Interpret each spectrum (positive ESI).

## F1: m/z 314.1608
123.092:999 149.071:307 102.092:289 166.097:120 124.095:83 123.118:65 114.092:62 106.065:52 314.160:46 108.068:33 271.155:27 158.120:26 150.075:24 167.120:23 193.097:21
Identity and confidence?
Ion formula probably C16H20N5O2+. A better scan would help confirm this. Observed at 1.8 min.
Annotated peaks: m/z 102.092 C5H12NO+; m/z 106.065 C7H8N+; m/z 114.092 C6H12NO+; m/z 123.092 C7H11N2+ (C9H9N3O2 lost); m/z 123.118 C9H15+ (C7H5N5O2 lost); m/z 149.071 C8H9N2O+ (C8H11N3O lost); m/z 166.097 C8H12N3O+ (C8H8N2O lost); m/z 314.160 C16H20N5O2+ precursor

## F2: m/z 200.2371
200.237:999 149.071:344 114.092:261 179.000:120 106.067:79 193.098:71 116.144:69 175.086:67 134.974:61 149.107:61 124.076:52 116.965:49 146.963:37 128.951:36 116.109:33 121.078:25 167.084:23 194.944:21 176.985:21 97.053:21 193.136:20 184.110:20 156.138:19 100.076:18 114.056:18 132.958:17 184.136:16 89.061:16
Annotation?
Ion formula probably C13H30N+. Observed at 1.9 min.

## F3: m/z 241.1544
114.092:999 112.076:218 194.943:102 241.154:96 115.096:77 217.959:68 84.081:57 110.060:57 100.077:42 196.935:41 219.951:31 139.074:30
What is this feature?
Likely formula C12H20N2O3 ([M+H]+, ion C12H21N2O3+). Observed at 1.7 min.
Annotated peaks: m/z 84.081 C5H10N+ (C7H11NO3 lost); m/z 100.077 C5H10NO+ (C7H11NO2 lost); m/z 110.060 C6H8NO+ (C6H13NO2 lost); m/z 112.076 C6H10NO+ (C6H11NO2 lost); m/z 114.092 C6H12NO+ (C6H9NO2 lost); m/z 241.154 C12H21N2O3+ precursor

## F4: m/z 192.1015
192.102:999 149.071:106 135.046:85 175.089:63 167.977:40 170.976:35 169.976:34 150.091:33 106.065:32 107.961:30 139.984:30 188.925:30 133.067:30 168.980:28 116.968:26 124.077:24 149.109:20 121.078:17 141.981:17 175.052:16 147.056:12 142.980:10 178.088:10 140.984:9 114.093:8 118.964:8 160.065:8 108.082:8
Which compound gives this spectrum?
Ion formula C11H14NO2+; adduct and structure open. Observed at 1.9 min.

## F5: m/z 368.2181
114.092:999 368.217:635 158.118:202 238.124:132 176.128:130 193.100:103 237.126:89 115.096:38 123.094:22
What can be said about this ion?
Formula candidates: C18H30N3O5+ 0.33; C23H30NO3+ 0.17. Observed at 1.7 min.

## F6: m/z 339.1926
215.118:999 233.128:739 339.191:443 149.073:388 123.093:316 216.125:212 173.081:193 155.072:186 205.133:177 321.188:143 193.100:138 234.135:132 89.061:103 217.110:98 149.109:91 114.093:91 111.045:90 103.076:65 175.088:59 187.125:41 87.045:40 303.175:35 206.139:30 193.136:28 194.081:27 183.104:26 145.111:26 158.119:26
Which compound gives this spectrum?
Likely formula C17H26N2O5 ([M+H]+, ion C17H27N2O5+). Observed at 1.7 min.
Annotated peaks: m/z 103.076 C5H11O2+; m/z 111.045 C6H7O2+; m/z 114.093 C6H12NO+; m/z 123.093 C7H11N2+; m/z 149.073 C8H9N2O+ (C9H18O4 lost); m/z 149.109 C9H13N2+ (C8H14O5 lost); m/z 173.081 C8H13O4+ (C9H14N2O lost); m/z 187.125 C12H15N2+ (C5H12O5 lost); m/z 193.100 C15H13+ (C2H14N2O5 lost); m/z 205.133 C12H17N2O+ (C5H10O4 lost); m/z 216.125 C10H18NO4+ (C7H9NO lost); m/z 233.128 C13H17N2O2+ (C4H10O3 lost); m/z 234.135 C10H20NO5+ (C7H7N lost); m/z 339.191 C17H27N2O5+ precursor

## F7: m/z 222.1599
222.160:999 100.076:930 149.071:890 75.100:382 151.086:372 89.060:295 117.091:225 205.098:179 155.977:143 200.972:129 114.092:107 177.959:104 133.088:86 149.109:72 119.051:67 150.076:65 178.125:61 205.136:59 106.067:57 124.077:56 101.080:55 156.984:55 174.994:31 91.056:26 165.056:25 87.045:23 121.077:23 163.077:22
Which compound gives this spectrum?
Likely formula C12H19N3O ([M+H]+, ion C12H20N3O+). Likely class: Benzene and substituted derivatives. Observed at 1.9 min.
Annotated peaks: m/z 100.076 C5H10NO+ (C7H10N2 lost); m/z 106.067 C7H8N+ (C5H12N2O lost); m/z 114.092 C6H12NO+ (C6H8N2 lost); m/z 119.051 C8H7O+ (C4H13N3 lost); m/z 124.077 C7H10NO+ (C5H10N2 lost); m/z 149.071 C8H9N2O+ (C4H11N lost); m/z 149.109 C9H13N2+ (C3H7NO lost); m/z 151.086 C8H11N2O+ (C4H9N lost); m/z 178.125 C11H16NO+ (CH4N2 lost); m/z 205.136 C12H17N2O+ (NH3 lost); m/z 222.160 C12H20N3O+ precursor
Chance of each structure for C12H19N3O [M+H]+: 3-(5-amino-2-methylphenyl)-1,1-diethylurea, CCN(CC)C(=O)Nc1cc(N)ccc1C (0.05); 3-(3-amino-4-methylphenyl)-1,1-diethylurea, CCN(CC)C(=O)Nc1ccc(C)c(N)c1 (0.05); 3-(3-amino-2-methylphenyl)-1,1-diethylurea, CCN(CC)C(=O)Nc1cccc(N)c1C (0.04); none of these (0.86)

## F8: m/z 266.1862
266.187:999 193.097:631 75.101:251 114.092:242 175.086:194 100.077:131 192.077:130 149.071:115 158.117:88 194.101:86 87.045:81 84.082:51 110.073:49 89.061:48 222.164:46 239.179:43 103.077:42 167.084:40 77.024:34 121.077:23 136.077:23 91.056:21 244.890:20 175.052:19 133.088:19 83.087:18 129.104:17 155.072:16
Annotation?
Ion formula C14H24N3O2+; adduct and structure open. A better scan would help confirm this. Observed at 1.9 min.
Annotated peaks: m/z 84.082 C5H10N+ (C9H14N2O2 lost); m/z 87.045 C4H7O2+ (C10H17N3 lost); m/z 100.077 C5H10NO+ (C9H14N2O lost); m/z 103.077 C5H11O2+ (C9H13N3 lost); m/z 114.092 C6H12NO+ (C8H12N2O lost); m/z 149.071 C8H9N2O+ (C6H15NO lost); m/z 158.117 C8H16NO2+ (C6H8N2 lost); m/z 167.084 C8H11N2O2+ (C6H13N lost); m/z 193.097 C10H13N2O2+ (C4H11N lost); m/z 239.179 C13H23N2O2+ (HCN lost); m/z 266.187 C14H24N3O2+ precursor

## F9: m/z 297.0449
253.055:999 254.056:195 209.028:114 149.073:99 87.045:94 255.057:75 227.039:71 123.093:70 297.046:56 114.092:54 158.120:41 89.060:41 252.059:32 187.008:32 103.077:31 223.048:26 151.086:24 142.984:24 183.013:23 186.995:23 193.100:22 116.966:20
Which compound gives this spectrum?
Mass differences fit CO2 to 253.055. Fragments with one fitting formula: 87.045 C4H7O2+. Formula candidates: C12H14N2O3PS+ 0.12. Observed at 1.9 min.

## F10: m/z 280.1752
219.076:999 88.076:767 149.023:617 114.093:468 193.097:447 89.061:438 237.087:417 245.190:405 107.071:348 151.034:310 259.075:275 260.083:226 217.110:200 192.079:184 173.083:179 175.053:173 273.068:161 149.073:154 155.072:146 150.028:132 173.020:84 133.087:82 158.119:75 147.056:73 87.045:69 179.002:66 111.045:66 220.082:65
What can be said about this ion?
Ion formula probably C12H26NO6+. A better scan would help confirm this. Observed at 1.9 min.

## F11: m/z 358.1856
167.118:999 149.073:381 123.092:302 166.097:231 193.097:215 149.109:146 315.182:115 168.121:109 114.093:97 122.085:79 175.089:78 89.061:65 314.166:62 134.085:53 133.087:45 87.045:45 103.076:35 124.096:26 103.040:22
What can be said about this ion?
Likely formula C18H23N5O3 ([M+H]+, ion C18H24N5O3+). Observed at 1.7 min.
Annotated peaks: m/z 87.045 C4H7O2+; m/z 114.093 C6H12NO+; m/z 123.092 C7H11N2+; m/z 149.073 C8H9N2O+; m/z 149.109 C9H13N2+; m/z 166.097 C8H12N3O+ (C10H12N2O2 lost); m/z 167.118 C9H15N2O+ (C9H9N3O2 lost); m/z 175.089 C10H11N2O+ (C8H13N3O2 lost); m/z 193.097 C10H13N2O2+ (C8H11N3O lost); m/z 315.182 C17H23N4O2+ (HNCO lost)

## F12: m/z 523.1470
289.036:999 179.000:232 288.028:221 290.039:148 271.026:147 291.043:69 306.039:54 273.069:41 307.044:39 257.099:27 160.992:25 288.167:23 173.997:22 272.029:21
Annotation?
Formula candidates: C23H28N2O10P+ 0.08. Observed at 1.9 min.

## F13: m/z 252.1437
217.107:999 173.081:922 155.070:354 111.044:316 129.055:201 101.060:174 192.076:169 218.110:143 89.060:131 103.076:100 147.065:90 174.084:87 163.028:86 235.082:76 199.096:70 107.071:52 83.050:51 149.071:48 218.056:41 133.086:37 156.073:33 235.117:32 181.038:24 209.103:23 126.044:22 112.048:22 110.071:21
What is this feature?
[M+NH4]+ of C10H18O6; a weak lead is 6-[2-(2-hydroxyethoxy)ethoxy]-6-oxohexanoic acid, O=C(O)CCCCC(=O)OCCOCCO or something close to it. Observed at 1.9 min.
Annotated peaks: m/z 83.050 C5H7O+ (C5H15NO5 lost); m/z 89.060 C4H9O2+ (C6H13NO4 lost); m/z 101.060 C5H9O2+ (C5H13NO4 lost); m/z 103.076 C5H11O2+ (C5H11NO4 lost); m/z 107.071 C4H11O3+ (C6H11NO3 lost); m/z 111.044 C6H7O2+ (C4H15NO4 lost); m/z 129.055 C6H9O3+ (C4H13NO3 lost); m/z 147.065 C6H11O4+ (C4H11NO2 lost); m/z 173.081 C8H13O4+ (C2H9NO2 lost); m/z 199.096 C10H15O4+ (2 H2O + NH3 lost); m/z 217.107 C10H17O5+ (H2O + NH3 lost)
Chance of each structure for C10H18O6 [M+NH4]+: 6-[2-(2-hydroxyethoxy)ethoxy]-6-oxohexanoic acid, O=C(O)CCCCC(=O)OCCOCCO (0.41); bis(2-hydroxyethyl) hexanedioate, O=C(CCCCC(=O)OCCO)OCCO (0.22); bis(2-hydroxyethyl) 3-methylpentanedioate, CC(CC(=O)OCCO)CC(=O)OCCO (0.04); none of these (0.33)

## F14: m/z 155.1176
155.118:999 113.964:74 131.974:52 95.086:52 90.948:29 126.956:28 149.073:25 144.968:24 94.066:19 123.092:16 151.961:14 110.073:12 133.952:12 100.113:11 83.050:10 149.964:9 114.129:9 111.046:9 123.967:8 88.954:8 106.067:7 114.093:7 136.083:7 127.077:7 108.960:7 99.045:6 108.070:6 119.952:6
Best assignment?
Mass differences fit CH4O to 123.092. Fragments with one fitting formula: 100.113 C6H14N+. Observed at 1.8 min.

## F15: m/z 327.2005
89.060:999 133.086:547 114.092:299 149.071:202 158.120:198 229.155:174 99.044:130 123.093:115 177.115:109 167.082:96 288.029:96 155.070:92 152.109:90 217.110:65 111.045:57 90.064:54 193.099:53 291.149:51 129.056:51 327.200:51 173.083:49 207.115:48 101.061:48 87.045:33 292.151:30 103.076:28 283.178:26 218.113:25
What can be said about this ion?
[M+H]+ of C14H30O8; a weak lead is heptaethylene glycol, OCCOCCOCCOCCOCCOCCOCCO or something close to it. Observed at 1.9 min.
Annotated peaks: m/z 89.060 C4H9O2+; m/z 99.044 C5H7O2+; m/z 101.061 C5H9O2+; m/z 111.045 C6H7O2+; m/z 129.056 C6H9O3+ (C8H22O5 lost); m/z 133.086 C6H13O3+ (C8H18O5 lost); m/z 173.083 C8H13O4+ (C6H18O4 lost); m/z 327.200 C14H31O8+ precursor
Chance of each structure for C14H30O8 [M+H]+: heptaethylene glycol, OCCOCCOCCOCCOCCOCCOCCO (0.40); none of these (0.60)

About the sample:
Sample origin: Homo sapiens
MS platform: Q Exactive
Preparation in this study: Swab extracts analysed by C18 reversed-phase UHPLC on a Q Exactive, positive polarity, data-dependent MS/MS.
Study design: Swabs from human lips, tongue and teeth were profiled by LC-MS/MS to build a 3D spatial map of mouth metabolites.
Method: C18 RP-UHPLC, Q Exactive, positive mode
Material: mouth swab
Project: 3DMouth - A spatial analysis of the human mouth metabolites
